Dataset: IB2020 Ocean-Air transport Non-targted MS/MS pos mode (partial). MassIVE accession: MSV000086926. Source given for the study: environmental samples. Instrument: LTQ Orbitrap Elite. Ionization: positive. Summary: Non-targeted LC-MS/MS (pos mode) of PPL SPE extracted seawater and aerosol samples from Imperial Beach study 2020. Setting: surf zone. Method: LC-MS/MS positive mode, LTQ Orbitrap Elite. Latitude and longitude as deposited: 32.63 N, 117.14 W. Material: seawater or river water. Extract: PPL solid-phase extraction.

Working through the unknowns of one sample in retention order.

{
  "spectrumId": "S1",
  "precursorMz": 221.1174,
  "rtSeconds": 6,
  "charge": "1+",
  "peak_list": [[221.1154,100.00,"precursor"],[179.1054,24.38,"C11H15O2+ (loss of C2H2O)"],[165.0535,21.96,"C9H9O3+ (loss of C4H8)"],[175.1120,11.61,"C12H15O+ (loss of CH2O2)"],[203.1069,11.02],[161.0965,8.98],[203.0724,7.78],[193.0864,6.68],[121.0647,6.55,"C8H9O+"],[137.0595,6.12,"C8H9O2+ (loss of C5H8O)"],[175.1482,5.91],[179.0715,5.44],[111.0802,5.40,"C7H11O+"],[193.1588,5.39],[165.0917,5.28],[151.0745,4.86,"C9H11O2+ (loss of C4H6O)"],[153.0905,4.68,"C9H13O2+ (loss of C4H4O)"],[136.0442,4.02],[81.0953,3.85],[161.0595,3.74,"C10H9O2+ (loss of C3H8O)"],[185.2082,3.69],[147.0806,3.53,"C10H11O+ (loss of C3H6O2)"],[149.9922,3.21],[175.0743,3.16,"C11H11O2+ (loss of C2H6O)"],[103.9200,2.96],[65.0741,2.96]]
}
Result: Likely formula C13H16O3 ([M+H]+, ion C13H17O3+). A better scan would help confirm this. Estimated probability 0.80.

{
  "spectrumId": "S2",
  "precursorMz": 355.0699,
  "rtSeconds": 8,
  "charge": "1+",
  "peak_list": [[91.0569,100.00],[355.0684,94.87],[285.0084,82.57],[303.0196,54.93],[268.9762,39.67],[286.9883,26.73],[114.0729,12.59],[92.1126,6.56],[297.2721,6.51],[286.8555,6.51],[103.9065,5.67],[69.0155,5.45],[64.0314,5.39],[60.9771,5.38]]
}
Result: Reads as siloxane background ion. A better scan would help confirm this. Estimated probability 0.93.

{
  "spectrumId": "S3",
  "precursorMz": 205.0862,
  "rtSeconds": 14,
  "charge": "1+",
  "peak_list": [[205.0849,100.00,"precursor"],[163.0745,17.13,"C10H11O2+ (loss of C2H2O)"],[187.0742,15.70,"C12H11O2+ (loss of H2O)"],[177.0902,13.95,"C11H13O2+ (loss of CO)"],[159.1165,12.43],[159.0796,10.43,"C11H11O+ (loss of CH2O2)"],[145.1010,9.86],[187.1116,8.42],[149.0961,8.20,"C10H13O+ (loss of C2O2)"],[177.0548,7.57,"C10H9O3+ (loss of C2H4)"],[163.1116,6.78],[135.0802,5.49,"C9H11O+ (loss of C3H2O2)"],[178.0565,4.75],[199.0593,4.71],[69.9746,4.06],[151.9369,3.95],[157.1309,3.92],[129.8369,3.85],[99.0072,3.78,"C4H3O3+"],[62.0142,3.66],[73.9362,3.54]]
}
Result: Ion formula probably C12H13O3+. Estimated probability 0.84.

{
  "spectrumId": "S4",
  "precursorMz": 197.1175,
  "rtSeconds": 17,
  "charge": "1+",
  "peak_list": [[197.1167,100.00,"precursor"],[179.1057,52.69,"C11H15O2+ (loss of H2O)"],[135.1164,21.19,"C10H15+ (loss of CH2O3)"],[151.0750,11.88,"C9H11O2+ (loss of C2H6O)"],[161.0957,11.75,"C11H13O+ (loss of 2 H2O)"],[137.0596,11.29,"C8H9O2+ (loss of C3H8O)"],[151.1115,8.11,"C10H15O+ (loss of CH2O2)"],[169.0863,7.61],[133.1010,5.16,"C10H13+ (loss of CH2O2 + H2O)"],[137.0949,4.87,"C9H13O+ (loss of C2H4O2)"],[72.0542,4.66],[105.0689,4.66,"C8H9+ (loss of C3H8O3)"],[169.1003,4.59],[165.9624,4.58],[109.0647,4.47,"C7H9O+ (loss of C4H8O2)"],[103.0401,4.29],[158.1642,4.29],[139.0405,4.22],[74.0272,4.13],[106.9629,4.09],[78.9998,3.88]]
}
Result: [M+H]+ of C11H16O3; best candidate, uncertain: Loliolide, CC1(C)CC(O)CC2(C)OC(=O)C=C12. Estimated probability 0.58.
Possible structures for C11H16O3 [M+H]+ (probability): Loliolide, CC1(C)CC(O)CC2(C)OC(=O)C=C12: 58% | not listed: 42%

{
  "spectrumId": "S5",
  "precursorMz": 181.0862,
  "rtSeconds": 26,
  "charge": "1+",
  "peak_list": [[181.0863,100.00,"precursor"],[135.0803,15.89,"C9H11O+ (loss of CH2O2)"],[163.0755,13.53,"C10H11O2+ (loss of H2O)"],[139.0757,13.30,"C8H11O2+ (loss of C2H2O)"],[163.1123,12.92],[153.0914,9.87,"C9H13O2+ (loss of CO)"],[135.1170,7.28],[139.0391,7.27,"C7H7O3+ (loss of C3H6)"],[111.0441,6.27,"C6H7O2+ (loss of C4H6O)"],[107.0858,5.91,"C8H11+ (loss of C2H2O3)"],[121.1012,5.90],[121.0648,5.79,"C8H9O+ (loss of C2H4O2)"],[109.0649,4.55,"C7H9O+ (loss of C3H4O2)"],[163.0394,4.24],[153.0549,4.23,"C8H9O3+ (loss of C2H4)"],[135.0440,3.93,"C8H7O2+ (loss of C2H6O)"],[117.9950,3.80],[104.0297,3.32],[68.8833,3.22]]
}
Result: Likely formula C10H12O3 ([M+H]+, ion C10H13O3+). Estimated probability 0.83.
Possible structures for C10H12O3 [M+H]+ (probability): COc1ccc(CCC(=O)O)cc1: 11% | not listed: 89%

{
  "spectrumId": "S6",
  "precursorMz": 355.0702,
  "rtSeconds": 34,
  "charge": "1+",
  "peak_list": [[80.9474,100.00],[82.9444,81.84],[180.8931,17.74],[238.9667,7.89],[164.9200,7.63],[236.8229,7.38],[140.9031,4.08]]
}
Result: Reads as inorganic or metal-containing ion. Estimated probability 0.80.

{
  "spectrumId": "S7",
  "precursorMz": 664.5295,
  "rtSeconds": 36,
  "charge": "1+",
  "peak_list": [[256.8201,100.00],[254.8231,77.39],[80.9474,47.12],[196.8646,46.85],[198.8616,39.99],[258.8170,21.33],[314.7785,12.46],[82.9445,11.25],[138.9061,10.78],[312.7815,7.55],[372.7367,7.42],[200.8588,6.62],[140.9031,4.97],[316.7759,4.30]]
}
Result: Reads as inorganic or metal-containing ion. Estimated probability 0.80.

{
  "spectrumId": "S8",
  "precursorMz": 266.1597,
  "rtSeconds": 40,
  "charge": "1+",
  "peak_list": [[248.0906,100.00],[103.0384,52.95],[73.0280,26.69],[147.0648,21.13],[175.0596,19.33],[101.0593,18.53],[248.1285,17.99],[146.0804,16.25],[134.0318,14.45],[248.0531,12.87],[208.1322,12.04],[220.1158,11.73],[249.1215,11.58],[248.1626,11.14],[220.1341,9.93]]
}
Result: By mass alone: 147.0648 C6H11O4+, 146.0804 C6H12NO3+, 103.0384 C4H7O3+, 101.0593 C5H9O2+, 73.0280 C3H5O2+. No confident formula. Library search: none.

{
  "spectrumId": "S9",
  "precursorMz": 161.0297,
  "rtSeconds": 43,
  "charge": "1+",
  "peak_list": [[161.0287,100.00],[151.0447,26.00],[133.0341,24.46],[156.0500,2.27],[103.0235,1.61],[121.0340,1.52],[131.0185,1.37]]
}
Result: Likely magnesium adduct ion: MgC4H9O5+. A better scan would help confirm this. Estimated probability 0.92.

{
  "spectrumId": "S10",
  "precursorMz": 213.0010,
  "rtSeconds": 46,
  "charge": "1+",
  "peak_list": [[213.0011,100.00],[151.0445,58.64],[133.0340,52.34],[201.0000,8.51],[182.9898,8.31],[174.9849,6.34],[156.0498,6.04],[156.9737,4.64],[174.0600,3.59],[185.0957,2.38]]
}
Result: Neutral losses: CH2O to 182.9898, HPO3 to 133.0340. No confident formula. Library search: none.

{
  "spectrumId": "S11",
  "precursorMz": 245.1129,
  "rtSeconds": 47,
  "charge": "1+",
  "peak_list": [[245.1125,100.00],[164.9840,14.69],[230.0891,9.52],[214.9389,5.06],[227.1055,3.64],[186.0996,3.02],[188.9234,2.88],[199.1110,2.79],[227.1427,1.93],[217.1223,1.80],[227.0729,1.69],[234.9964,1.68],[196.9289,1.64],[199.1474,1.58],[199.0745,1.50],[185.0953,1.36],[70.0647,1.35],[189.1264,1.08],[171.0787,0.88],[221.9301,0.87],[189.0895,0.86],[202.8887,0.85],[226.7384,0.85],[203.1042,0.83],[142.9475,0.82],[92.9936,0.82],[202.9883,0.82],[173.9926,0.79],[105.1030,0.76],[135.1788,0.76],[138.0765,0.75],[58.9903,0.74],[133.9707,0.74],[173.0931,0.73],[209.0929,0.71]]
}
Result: Ion formula C10H17N2O5+; adduct and structure open. A better scan would help confirm this.

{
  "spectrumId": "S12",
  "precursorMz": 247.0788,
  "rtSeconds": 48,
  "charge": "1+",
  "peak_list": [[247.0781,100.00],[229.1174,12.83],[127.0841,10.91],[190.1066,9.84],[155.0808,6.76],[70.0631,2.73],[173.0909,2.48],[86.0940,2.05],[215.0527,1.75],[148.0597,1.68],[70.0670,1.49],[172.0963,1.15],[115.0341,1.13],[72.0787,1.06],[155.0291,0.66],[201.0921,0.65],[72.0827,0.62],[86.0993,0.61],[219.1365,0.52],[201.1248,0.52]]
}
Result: Neutral losses: CH4O to 215.0527. By mass alone: 173.0909 C7H13N2O3+, 155.0808 C7H11N2O2+. No confident formula. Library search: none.

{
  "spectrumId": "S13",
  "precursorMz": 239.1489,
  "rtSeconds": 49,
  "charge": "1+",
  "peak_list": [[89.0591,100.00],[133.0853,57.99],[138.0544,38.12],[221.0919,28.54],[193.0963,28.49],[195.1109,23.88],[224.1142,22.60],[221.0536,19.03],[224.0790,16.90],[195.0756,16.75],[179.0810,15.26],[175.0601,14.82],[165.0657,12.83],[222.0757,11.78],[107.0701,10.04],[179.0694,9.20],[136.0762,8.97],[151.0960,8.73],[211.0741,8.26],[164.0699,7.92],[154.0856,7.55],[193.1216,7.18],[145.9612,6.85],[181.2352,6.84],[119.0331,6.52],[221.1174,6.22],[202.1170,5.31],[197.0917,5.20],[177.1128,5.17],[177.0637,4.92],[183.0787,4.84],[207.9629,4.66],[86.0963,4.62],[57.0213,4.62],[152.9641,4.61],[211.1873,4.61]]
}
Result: Likely formula C10H22O6 ([M+H]+, ion C10H23O6+).

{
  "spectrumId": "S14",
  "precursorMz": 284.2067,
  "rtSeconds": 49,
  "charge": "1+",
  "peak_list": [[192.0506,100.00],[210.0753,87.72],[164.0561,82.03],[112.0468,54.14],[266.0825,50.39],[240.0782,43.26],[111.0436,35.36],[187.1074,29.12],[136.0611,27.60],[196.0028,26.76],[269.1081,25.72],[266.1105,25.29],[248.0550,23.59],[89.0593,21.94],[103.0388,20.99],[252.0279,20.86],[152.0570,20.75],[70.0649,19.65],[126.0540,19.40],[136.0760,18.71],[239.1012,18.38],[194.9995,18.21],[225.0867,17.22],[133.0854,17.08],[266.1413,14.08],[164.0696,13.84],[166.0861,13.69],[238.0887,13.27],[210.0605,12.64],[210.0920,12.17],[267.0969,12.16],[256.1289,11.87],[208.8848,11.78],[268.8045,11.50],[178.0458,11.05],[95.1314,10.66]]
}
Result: Ion formula C12H30NO6+; adduct and structure open. A better scan would help confirm this.

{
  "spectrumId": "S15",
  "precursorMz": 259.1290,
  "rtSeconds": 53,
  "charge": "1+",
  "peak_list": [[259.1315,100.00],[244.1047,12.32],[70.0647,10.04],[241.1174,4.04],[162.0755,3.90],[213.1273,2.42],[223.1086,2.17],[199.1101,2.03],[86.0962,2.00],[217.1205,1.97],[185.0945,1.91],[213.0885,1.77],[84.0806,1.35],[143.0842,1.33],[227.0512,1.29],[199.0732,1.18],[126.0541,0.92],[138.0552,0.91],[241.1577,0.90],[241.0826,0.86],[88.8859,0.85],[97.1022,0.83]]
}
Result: Neutral losses: H2O to 241.1174. Tentative formulas, best first: C11H19N2O5+, score 0.84. Top candidate: [M+H]+ of C11H18N2O5. Assuming C11H19N2O5+: main product ions: 241.1174 C11H17N2O4+, 162.0755 C6H12NO4+, 138.0552 C7H8NO2+, 126.0541 C6H8NO2+, 86.0962 C5H12N+, 84.0806 C5H10N+, 70.0647 C4H8N+. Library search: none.

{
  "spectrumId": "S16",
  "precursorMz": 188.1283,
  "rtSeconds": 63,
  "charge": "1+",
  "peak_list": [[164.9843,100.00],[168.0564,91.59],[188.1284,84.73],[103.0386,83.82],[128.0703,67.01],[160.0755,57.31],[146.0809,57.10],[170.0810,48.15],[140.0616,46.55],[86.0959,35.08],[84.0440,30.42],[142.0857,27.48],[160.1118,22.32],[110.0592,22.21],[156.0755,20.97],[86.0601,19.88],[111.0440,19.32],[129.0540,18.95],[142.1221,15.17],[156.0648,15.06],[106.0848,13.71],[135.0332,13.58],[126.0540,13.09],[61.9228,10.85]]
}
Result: Ion formula probably C9H18NO3+.
